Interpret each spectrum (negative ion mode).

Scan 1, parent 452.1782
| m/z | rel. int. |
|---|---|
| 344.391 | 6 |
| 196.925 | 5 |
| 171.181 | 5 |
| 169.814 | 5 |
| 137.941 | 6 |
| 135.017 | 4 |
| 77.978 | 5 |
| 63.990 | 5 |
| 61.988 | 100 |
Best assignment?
Candidate ion formulas, none certain: C18H30NO12- (score 0.64, explains 44%). Elutes at 6.0 min. CE 30.

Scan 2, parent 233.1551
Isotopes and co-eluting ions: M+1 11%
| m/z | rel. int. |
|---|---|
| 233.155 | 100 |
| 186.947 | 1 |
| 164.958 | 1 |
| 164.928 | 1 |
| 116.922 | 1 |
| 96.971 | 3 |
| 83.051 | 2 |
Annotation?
Ion formula probably C15H21O2-. Elutes at 5.6 min. CE 30.

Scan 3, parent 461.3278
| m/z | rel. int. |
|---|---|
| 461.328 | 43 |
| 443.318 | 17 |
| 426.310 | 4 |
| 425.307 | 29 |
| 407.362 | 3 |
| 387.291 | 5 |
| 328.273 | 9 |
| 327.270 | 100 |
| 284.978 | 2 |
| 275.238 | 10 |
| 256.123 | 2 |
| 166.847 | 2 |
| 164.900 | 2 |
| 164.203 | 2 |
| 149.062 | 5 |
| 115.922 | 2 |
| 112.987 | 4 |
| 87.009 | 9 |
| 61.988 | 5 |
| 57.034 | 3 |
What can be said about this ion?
Ion formula probably C28H45O5-. The spectrum may be mixed. Elutes at 6.4 min. CE 30.
Peaks:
87.009 C3H3O3-
149.062 C9H9O2-
275.238 C19H31O-
327.270 C23H35O-
387.291 C25H39O3- (C3H6O2 lost)
425.307 C28H41O3- (2 H2O lost)
443.318 C28H43O4- (H2O lost)
461.328 C28H45O5- precursor

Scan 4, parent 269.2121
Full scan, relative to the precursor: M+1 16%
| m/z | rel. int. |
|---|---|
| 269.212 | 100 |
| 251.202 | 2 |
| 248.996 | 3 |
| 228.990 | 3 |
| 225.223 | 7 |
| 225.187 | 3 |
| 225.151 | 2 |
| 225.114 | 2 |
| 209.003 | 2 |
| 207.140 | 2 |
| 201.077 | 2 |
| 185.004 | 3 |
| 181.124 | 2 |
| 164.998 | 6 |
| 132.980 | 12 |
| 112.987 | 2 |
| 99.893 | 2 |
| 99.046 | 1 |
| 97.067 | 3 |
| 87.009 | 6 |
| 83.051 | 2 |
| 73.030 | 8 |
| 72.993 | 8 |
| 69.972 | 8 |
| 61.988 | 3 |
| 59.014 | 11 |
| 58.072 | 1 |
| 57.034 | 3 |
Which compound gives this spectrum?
The ion is C16H29O3-. Elutes at 6.4 min. CE 30.
Peaks:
57.034 C3H5O-
59.014 C2H3O2-
72.993 C2HO3-
73.030 C3H5O2-
83.051 C5H7O-
87.009 C3H3O3-
97.067 C6H9O-
99.046 C5H7O2-
181.124 C11H17O2- (C5H12O lost)
207.140 C13H19O2- (C3H10O lost)
225.151 C13H21O3- (C3H8 lost)
225.187 C14H25O2- (C2H4O lost)
225.223 C15H29O- (CO2 lost)
251.202 C16H27O2- (H2O lost)
269.212 C16H29O3- precursor

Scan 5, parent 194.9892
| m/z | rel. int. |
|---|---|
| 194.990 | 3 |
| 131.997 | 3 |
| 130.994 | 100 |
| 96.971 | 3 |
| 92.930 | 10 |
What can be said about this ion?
Candidate ion formulas, none certain: C5H8O4PS- (score 0.09, explains 57%). Elutes at 6.1 min. CE 30.

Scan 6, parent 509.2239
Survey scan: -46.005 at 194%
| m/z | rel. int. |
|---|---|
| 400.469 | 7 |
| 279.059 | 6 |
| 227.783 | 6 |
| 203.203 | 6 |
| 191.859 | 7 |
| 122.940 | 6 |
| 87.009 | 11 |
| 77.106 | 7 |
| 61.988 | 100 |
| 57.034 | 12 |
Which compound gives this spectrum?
Low-mass fragments fit 87.009 C3H3O3-, 57.034 C3H5O-. Elutes at 6.5 min. CE 30.

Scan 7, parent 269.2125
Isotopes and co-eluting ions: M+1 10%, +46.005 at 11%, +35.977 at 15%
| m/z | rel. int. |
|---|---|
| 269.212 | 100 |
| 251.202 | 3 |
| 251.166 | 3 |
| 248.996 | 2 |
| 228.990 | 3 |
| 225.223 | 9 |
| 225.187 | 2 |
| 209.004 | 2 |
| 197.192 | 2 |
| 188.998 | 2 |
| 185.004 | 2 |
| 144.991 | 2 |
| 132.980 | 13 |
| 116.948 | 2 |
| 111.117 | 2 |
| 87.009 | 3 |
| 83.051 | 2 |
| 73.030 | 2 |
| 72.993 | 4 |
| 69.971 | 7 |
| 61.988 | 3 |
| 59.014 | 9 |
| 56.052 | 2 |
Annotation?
Ion formula probably C16H29O3-. Elutes at 5.8 min. CE 30.

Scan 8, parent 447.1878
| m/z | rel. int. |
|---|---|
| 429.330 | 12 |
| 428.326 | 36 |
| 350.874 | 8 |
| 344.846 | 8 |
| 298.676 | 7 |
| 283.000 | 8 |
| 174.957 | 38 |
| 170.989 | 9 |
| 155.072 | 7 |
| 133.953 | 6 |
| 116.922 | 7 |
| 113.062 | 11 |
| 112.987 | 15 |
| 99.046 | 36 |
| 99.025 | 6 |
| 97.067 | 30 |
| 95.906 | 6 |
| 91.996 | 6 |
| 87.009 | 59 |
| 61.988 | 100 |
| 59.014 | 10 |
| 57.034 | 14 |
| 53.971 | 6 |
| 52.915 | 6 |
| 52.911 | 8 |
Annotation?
Low-mass fragments fit 155.072 C8H11O3-, 87.009 C3H3O3-, 59.014 C2H3O2-, 57.034 C3H5O-. The spectrum may be mixed. Elutes at 6.5 min. CE 30.

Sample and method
Sample origin: Homo sapiens
Mass spectrometer: Thermo Q Exactive Orbitrap
Preparation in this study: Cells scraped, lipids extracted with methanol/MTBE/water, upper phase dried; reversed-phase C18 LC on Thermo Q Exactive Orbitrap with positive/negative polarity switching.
Material: pancreatic cancer cells
Extract: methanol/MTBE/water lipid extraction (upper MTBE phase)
Strain: MiaPaCa-2
This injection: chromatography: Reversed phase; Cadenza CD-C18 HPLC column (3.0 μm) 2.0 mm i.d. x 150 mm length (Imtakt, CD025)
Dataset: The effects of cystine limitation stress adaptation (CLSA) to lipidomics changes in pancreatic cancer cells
